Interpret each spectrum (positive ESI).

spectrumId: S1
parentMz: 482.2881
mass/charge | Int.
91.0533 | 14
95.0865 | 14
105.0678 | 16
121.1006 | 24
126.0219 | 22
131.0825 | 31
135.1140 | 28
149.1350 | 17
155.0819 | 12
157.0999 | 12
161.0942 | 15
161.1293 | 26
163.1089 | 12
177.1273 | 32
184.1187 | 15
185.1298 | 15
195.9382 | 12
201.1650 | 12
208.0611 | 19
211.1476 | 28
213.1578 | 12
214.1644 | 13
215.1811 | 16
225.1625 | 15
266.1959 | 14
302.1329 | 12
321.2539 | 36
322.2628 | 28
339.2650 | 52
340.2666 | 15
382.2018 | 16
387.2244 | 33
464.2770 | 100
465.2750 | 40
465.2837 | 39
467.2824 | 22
Neutral losses: H2O to 464.2770. Fragments with one fitting formula: 95.0865 C7H11+. RT = 802 s CE 15.

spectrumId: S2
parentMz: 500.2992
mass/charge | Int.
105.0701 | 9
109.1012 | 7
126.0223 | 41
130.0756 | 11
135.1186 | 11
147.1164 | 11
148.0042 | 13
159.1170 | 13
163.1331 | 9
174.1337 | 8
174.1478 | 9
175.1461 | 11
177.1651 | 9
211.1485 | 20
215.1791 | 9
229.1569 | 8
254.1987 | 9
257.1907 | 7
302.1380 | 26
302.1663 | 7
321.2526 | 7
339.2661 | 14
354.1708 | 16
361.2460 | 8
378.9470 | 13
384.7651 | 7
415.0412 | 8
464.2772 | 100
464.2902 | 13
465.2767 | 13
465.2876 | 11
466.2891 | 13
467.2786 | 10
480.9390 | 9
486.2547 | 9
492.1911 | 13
[M+H]+ of C26H45NO6S; a weak lead is Taurodeoxycholic acid, CC(CCC(=O)NCCS(=O)(=O)O)C1CCC2C3CCC4CC(O)CCC4(C)C3CC(O)C12C or something close to it. Confidence 0.58. RT = 803 s CE 15.
Peaks:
- 105.0701: C8H9+
- 109.1012: C8H13+
- 126.0223: C2H8NO3S+
- 147.1164: C11H15+
- 159.1170: C12H15+
- 163.1331: C8H19O3+
- 174.1478: C9H20NO2+
- 175.1461: C13H19+
- 177.1651: C13H21+
- 215.1791: C16H23+
- 229.1569: C16H21O+
- 302.1380: C14H24NO4S+
- 321.2526: C24H33+
- 339.2661: C24H35O+
- 354.1708: C18H28NO4S+
- 464.2772: C26H42NO4S+ loss of 2 H2O

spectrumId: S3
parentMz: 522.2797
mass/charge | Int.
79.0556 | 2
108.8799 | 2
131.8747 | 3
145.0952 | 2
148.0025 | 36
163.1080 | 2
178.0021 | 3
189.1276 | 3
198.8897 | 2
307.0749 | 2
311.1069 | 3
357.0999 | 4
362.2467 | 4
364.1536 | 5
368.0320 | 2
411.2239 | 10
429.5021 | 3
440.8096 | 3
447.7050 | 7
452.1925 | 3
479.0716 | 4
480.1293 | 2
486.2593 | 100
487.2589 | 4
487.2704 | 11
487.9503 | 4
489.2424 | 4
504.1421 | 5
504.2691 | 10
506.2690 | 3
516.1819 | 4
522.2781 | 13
Neutral losses: H2O to 504.2691, 2 H2O to 486.2593. RT = 812 s CE 15.

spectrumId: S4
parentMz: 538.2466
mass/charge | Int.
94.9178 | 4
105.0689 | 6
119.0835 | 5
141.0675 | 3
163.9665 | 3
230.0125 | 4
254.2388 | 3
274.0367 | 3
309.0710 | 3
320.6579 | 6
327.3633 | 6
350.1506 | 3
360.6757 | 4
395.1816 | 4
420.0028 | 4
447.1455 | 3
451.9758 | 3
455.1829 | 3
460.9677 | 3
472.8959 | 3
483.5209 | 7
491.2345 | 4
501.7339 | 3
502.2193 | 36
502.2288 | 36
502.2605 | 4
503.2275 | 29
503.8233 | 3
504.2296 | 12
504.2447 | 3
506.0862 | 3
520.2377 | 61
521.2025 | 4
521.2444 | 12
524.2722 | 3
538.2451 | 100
Neutral losses: H2O to 520.2377, 2 H2O to 502.2288. Candidate ion formulas, none certain: C27H40NO8S+ 0.27. RT = 812 s CE 15.

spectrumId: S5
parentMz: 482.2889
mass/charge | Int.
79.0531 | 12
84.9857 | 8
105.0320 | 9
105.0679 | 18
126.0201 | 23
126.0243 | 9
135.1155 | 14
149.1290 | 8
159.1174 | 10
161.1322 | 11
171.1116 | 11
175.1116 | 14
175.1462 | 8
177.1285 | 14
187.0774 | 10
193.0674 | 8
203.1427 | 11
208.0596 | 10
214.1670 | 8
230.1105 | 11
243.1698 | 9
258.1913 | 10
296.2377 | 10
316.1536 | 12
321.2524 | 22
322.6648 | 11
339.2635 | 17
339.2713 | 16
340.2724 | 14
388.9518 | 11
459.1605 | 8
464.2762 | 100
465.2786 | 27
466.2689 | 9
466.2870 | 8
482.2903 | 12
Neutral losses: H2O to 464.2762. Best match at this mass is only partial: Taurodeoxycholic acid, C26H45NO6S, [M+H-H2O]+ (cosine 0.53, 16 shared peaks). RT = 843 s CE 15.

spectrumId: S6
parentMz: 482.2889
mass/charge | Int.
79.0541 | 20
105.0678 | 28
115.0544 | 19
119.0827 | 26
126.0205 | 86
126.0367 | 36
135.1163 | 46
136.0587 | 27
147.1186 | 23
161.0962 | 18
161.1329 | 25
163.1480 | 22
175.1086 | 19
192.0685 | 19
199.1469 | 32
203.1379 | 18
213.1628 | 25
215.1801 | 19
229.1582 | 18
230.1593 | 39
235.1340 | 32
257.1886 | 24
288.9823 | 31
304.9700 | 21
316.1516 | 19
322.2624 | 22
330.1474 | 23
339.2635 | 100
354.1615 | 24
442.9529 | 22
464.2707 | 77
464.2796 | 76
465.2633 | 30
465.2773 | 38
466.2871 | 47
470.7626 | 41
Neutral losses: NH3 to 465.2633, H2O to 464.2796. Fragments with one fitting formula: 163.1480 C12H19+. RT = 843 s CE 15.

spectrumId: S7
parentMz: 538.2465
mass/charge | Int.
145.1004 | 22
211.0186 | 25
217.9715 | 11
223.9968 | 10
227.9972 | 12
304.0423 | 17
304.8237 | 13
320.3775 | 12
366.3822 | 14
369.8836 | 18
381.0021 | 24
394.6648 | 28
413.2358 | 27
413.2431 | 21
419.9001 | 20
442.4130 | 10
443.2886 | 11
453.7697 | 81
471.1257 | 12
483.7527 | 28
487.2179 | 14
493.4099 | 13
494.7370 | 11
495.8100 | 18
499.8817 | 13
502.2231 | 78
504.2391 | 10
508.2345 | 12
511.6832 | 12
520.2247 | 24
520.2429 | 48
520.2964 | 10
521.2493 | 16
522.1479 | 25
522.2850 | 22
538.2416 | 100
Neutral losses: CH2O to 508.2345, 2 H2O to 502.2231. RT = 844 s CE 15.

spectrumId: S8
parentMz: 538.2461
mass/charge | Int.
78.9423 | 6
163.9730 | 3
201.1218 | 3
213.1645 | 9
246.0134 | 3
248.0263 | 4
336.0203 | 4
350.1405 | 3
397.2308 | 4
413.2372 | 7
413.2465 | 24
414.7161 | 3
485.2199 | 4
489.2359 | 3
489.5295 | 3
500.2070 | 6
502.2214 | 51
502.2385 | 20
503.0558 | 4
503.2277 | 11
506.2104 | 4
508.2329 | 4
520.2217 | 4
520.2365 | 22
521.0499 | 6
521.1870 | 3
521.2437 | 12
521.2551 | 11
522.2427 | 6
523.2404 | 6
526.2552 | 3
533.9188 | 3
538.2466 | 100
Neutral losses: H2O to 520.2365, 2 H2O to 502.2214. Candidate ion formulas, none certain: C30H36NO8+ 0.35. RT = 856 s CE 15.

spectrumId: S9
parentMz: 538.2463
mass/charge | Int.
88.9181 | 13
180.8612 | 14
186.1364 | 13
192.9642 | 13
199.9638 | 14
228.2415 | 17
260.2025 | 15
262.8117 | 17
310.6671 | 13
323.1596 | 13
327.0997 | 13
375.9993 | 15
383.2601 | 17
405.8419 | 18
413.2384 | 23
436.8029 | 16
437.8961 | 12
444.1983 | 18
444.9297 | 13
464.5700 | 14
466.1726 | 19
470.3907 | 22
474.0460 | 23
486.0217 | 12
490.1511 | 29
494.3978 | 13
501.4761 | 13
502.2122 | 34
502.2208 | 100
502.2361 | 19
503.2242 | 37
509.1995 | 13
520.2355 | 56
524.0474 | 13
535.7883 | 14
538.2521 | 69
Neutral losses: H2O to 520.2355, 2 H2O to 502.2208. RT = 864 s CE 15.

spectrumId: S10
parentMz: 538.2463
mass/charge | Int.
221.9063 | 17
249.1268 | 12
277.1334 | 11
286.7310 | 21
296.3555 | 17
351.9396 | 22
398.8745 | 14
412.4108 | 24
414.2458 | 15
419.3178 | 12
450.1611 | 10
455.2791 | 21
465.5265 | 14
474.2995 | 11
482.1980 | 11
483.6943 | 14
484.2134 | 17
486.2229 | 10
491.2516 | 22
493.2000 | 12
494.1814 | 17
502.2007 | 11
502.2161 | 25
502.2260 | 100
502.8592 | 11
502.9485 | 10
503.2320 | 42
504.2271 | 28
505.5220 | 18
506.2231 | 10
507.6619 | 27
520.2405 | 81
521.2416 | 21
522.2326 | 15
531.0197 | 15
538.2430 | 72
Neutral losses: CH4O to 506.2231, 2 H2O to 502.2260, 3 H2O to 484.2134. RT = 864 s CE 15.

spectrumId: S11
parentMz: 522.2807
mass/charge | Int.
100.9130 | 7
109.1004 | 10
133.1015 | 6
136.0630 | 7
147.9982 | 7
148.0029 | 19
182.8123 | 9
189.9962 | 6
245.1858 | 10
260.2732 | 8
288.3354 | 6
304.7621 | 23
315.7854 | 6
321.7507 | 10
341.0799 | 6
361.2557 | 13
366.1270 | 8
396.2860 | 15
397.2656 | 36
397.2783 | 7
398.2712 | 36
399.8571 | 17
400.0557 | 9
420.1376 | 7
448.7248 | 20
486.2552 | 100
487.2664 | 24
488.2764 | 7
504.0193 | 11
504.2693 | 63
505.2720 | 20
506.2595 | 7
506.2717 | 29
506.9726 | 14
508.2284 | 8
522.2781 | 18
Best ion formula, uncertain: C26H45NNaO6S+. RT = 867 s CE 15.

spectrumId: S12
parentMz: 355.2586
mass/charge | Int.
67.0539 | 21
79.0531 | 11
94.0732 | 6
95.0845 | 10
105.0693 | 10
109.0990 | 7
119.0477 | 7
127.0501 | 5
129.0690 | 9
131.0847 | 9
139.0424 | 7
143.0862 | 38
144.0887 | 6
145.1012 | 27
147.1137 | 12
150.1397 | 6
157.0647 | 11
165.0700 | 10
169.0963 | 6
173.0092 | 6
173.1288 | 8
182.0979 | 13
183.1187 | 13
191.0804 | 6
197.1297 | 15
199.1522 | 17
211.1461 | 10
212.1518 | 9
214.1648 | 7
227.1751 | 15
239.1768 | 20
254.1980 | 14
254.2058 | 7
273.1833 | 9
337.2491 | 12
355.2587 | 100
Best ion formula, uncertain: C24H35O2+. This spectrum alone may not be enough to confirm it. Confidence 0.62. RT = 903 s CE 15.
Possible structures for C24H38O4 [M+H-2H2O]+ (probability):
- 12-Ketolithocholic acid, CC(CCC(=O)O)C1CCC2C3CCC4CC(O)CCC4(C)C3CC(=O)C12C, p=14%
- something else, p=86%
Peaks:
- 67.0539: C5H7+
- 79.0531: C6H7+
- 95.0845: C7H11+
- 105.0693: C8H9+
- 109.0990: C8H13+
- 119.0477: C8H7O+
- 129.0690: C10H9+
- 131.0847: C10H11+
- 143.0862: C11H11+
- 145.1012: C11H13+
- 157.0647: C11H9O+
- 165.0700: C13H9+
- 197.1297: C15H17+
- 211.1461: C16H19+
- 239.1768: C18H23+
- 273.1833: C18H25O2+ loss of C6H10
- 337.2491: C24H33O+ loss of H2O
- 355.2587: precursor

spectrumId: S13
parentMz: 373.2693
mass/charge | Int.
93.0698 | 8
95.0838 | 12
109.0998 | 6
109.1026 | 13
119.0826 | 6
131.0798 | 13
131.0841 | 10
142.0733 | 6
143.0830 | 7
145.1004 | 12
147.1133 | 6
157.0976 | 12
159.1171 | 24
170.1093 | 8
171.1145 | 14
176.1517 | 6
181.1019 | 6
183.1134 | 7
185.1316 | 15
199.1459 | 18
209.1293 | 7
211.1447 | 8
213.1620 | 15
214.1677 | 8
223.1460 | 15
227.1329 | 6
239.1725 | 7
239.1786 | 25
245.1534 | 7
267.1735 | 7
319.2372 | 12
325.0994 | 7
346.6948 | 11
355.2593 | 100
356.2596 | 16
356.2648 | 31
Neutral losses: H2O to 355.2593, 3 H2O to 319.2372. Candidate ion formulas, none certain: C19H37N2O5+ 0.87. Top candidate: [M+H]+ of C19H36N2O5. Assuming C19H37N2O5+: main product ions: 355.2593 C19H35N2O4+, 319.2372 C19H31N2O2+, 245.1534 C16H21O2+, 239.1786 C18H23+, 239.1725 C13H23N2O2+, 213.1620 C16H21+, 211.1447 C11H19N2O2+, 199.1459 C15H19+, 185.1316 C14H17+, 183.1134 C9H15N2O2+, 181.1019 C14H13+, 171.1145 C13H15+, 159.1171 C12H15+, 157.0976 C7H13N2O2+, 147.1133 C6H15N2O2+, 145.1004 C11H13+, 131.0841 C10H11+, 131.0798 C5H11N2O2+, 119.0826 C4H11N2O2+, 109.1026 C8H13+, 109.0998 C8H13+, 95.0838 C7H11+, 93.0698 C7H9+. RT = 904 s CE 15.

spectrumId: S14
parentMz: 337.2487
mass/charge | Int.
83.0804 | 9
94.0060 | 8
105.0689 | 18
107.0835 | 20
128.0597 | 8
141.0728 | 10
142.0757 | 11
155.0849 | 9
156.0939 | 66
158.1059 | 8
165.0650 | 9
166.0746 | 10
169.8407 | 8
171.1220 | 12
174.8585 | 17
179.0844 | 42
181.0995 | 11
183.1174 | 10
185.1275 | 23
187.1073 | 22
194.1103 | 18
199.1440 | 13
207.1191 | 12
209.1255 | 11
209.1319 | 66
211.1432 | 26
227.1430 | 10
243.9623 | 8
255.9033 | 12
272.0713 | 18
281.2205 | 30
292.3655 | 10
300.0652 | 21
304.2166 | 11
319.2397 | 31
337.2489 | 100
Neutral losses: H2O to 319.2397. Candidate ion formulas, none certain: C19H33N2O3+ 0.66; C24H33O+ 0.32. Top candidate: [M+H]+ of C19H32N2O3. Assuming C19H33N2O3+: fragment formulas: 319.2397 C19H31N2O2+, 281.2205 C16H29N2O2+, 227.1430 C16H19O+, 211.1432 C11H19N2O2+, 209.1319 C16H17+, 209.1255 C11H17N2O2+, 199.1440 C10H19N2O2+, 187.1073 C8H15N2O3+, 185.1275 C9H17N2O2+, 183.1174 C14H15+, 181.0995 C14H13+, 179.0844 C14H11+, 165.0650 C8H9N2O2+, 155.0849 C12H11+, 107.0835 C8H11+, 105.0689 C8H9+. RT = 907 s CE 15.

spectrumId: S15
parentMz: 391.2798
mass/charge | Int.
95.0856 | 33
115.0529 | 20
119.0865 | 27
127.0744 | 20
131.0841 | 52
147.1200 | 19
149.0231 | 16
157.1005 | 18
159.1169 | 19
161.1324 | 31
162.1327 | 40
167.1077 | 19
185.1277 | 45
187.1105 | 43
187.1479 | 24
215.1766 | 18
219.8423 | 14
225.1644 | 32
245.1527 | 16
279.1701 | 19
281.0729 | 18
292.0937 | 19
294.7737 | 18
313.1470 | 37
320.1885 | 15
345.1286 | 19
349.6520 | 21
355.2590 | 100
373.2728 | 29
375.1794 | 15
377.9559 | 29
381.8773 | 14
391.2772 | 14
Neutral losses: 2 H2O to 355.2590. RT = 910 s CE 15.

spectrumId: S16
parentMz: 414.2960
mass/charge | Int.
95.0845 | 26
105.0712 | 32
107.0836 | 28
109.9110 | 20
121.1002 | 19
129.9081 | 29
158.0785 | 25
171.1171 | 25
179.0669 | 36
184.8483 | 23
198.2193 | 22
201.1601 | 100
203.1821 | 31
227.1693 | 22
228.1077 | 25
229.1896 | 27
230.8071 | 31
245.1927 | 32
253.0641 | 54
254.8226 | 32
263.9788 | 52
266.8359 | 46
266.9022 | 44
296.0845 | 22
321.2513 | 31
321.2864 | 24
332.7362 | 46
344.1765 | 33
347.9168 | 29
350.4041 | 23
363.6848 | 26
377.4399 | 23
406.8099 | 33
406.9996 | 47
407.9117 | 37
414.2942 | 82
Best ion formula, uncertain: C26H40NO3+. A better scan would help confirm this. Some main peaks are unassigned, so the spectrum may be mixed. RT = 937 s CE 15.

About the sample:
MS platform: Waters SYNAPT G2-S
